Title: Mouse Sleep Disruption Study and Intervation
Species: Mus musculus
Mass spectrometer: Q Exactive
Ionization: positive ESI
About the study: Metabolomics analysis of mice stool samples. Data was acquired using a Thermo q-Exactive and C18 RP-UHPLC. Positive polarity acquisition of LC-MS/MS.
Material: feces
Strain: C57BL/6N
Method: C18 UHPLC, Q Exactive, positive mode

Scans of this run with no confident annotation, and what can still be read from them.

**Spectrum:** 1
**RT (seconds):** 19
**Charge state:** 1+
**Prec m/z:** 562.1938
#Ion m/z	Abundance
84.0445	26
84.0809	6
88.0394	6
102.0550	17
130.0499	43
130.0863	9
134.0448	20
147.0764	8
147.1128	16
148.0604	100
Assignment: Low-mass fragments fit 130.0499 C5H8NO3+, 102.0550 C4H8NO2+, 88.0394 C3H6NO2+, 84.0809 C5H10N+, 84.0445 C4H6NO+. Often a marker: 84.0445 (glutamate or glutamine fragment); isomers are possible.

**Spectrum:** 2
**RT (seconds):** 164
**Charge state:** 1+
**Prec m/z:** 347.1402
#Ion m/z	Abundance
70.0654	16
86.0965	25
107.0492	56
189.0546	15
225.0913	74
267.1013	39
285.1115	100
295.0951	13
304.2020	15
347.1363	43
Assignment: Low-mass fragments fit 86.0965 C5H12N+, 70.0654 C4H8N+. Often a marker: 86.0965 (leucine or isoleucine immonium), 70.0654 (proline immonium); isomers are possible.

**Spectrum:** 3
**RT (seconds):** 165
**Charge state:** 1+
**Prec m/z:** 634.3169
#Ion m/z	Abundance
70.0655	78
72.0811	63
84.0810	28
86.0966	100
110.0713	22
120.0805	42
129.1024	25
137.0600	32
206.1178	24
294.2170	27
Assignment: Low-mass fragments fit 120.0805 C8H10N+, 86.0966 C5H12N+, 84.0810 C5H10N+, 72.0811 C4H10N+, 70.0655 C4H8N+. Often a marker: 120.0805 (phenylalanine immonium), 86.0966 (leucine or isoleucine immonium), 84.0810 (lysine or pipecolate immonium); isomers are possible.
